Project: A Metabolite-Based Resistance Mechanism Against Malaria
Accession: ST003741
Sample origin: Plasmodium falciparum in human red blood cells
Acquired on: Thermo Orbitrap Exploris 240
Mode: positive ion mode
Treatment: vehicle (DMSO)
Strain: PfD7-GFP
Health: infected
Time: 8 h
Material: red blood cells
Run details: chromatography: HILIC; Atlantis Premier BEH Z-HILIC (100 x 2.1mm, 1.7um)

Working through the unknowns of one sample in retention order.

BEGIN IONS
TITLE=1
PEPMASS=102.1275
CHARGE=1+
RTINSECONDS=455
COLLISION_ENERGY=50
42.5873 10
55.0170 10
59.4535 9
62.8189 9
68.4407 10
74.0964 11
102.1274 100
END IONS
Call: Composition C6H16N+; not identified further. This scan alone may not settle the call.

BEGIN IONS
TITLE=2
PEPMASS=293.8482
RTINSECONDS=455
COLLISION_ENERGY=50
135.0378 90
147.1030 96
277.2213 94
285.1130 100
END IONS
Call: Reads as inorganic or metal-containing ion. This scan alone may not settle the call.

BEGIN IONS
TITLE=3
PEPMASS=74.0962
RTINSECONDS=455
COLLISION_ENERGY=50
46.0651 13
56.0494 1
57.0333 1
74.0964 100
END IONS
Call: Composition C4H12N+; not identified further. Likely class: Organonitrogen compounds.
Peak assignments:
46.0651 C2H8N+ (C2H4 lost)
74.0964 C4H12N+ (precursor)

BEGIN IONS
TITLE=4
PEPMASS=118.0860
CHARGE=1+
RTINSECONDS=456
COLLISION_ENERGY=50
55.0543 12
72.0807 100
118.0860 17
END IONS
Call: Composition C5H12NO2+; not identified further. Likely class: Carboxylic acids and derivatives.
Peak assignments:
55.0543 C4H7+ (CH5NO2 lost)
72.0807 C4H10N+ (CH2O2 lost)
118.0860 C5H12NO2+ (precursor)

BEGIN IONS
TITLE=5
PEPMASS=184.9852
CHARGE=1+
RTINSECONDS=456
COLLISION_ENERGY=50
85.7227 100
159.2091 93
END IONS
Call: Reads as inorganic or metal-containing ion. This scan alone may not settle the call.

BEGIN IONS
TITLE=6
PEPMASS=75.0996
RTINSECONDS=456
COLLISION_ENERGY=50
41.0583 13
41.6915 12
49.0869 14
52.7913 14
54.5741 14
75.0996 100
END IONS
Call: Composition C4H12N+; not identified further. What was isolated is the M+1 isotope of that ion.

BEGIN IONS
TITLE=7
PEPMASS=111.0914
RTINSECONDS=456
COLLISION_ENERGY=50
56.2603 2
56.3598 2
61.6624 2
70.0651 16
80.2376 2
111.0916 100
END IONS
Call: Composition C6H11N2+; not identified further. This scan alone may not settle the call.
Peak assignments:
70.0651 C4H8N+ (C2H3N lost)
111.0916 C6H11N2+ (precursor)

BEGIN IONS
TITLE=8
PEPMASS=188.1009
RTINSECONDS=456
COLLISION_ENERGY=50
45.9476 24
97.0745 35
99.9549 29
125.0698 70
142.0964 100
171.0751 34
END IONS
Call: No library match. No confident formula. Precursor loses NH3 to 171.0751, CH2O2 to 142.0964.

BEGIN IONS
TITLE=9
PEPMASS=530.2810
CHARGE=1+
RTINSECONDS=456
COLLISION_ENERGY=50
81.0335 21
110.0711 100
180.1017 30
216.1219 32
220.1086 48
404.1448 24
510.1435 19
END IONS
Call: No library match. Tentative formulas, best first: C23H40N5O9+ (78% of fragment height). Fragments with one fitting formula: 110.0711 C5H8N3+, 81.0335 C5H5O+.

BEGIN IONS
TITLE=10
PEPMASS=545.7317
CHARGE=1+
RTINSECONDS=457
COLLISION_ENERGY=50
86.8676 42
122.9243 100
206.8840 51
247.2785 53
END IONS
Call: Reads as inorganic or metal-containing ion.

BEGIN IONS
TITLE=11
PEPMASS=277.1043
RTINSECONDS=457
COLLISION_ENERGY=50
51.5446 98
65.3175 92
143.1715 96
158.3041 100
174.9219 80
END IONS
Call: Best ion formula, uncertain: C10H22KO6+. Another ion of the same compound would help confirm this. Some main peaks are unassigned, so the spectrum may be mixed.

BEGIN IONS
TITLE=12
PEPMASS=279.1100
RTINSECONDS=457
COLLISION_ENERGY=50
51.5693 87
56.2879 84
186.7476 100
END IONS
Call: Composition C12H20KN2O3+; not identified further. Another ion of the same compound would help confirm this. Some main peaks are unassigned, so the spectrum may be mixed.

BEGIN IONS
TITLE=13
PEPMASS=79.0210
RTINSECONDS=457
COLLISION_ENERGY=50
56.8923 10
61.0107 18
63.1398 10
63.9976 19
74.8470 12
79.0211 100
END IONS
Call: Ion C2H7OS+, likely [M+H]+ of C2H6OS; structure open.
Possible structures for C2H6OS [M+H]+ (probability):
Dimethyl sulfoxide, C[S+](C)[O-] (37%)
1-sulfanylethanol, CC(O)S (8%)
2-Mercaptoethanol, OCCS (7%)
something else (48%)
Peak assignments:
61.0107 C2H5S+ (H2O lost)
79.0211 C2H7OS+ (precursor)

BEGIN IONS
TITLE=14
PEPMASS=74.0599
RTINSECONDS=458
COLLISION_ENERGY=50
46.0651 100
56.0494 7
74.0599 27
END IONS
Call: [M+H]+ of C3H7NO; best candidate, uncertain: Dimethylformamide, CN(C)C=O. The spectrum may be mixed.
Possible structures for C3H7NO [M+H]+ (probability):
Dimethylformamide, CN(C)C=O (53%)
N-Methylacetamide, CNC(C)=O (13%)
Aminoacetone, CC(=O)CN (4%)
Propanamide, CCC(N)=O (3%)
something else (27%)
Peak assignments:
46.0651 C2H8N+ (CO lost)
56.0494 C3H6N+ (H2O lost)
74.0599 C3H8NO+ (precursor)

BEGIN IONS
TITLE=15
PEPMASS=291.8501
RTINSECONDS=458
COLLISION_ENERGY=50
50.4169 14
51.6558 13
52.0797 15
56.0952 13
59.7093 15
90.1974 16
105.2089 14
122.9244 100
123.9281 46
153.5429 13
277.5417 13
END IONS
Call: Reads as inorganic or metal-containing ion. This scan alone may not settle the call.

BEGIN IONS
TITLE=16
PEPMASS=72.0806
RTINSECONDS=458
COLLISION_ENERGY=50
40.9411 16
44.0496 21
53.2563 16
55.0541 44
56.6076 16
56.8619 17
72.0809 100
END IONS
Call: Ion C4H10N+, likely [M+H]+ of C4H9N; structure open.
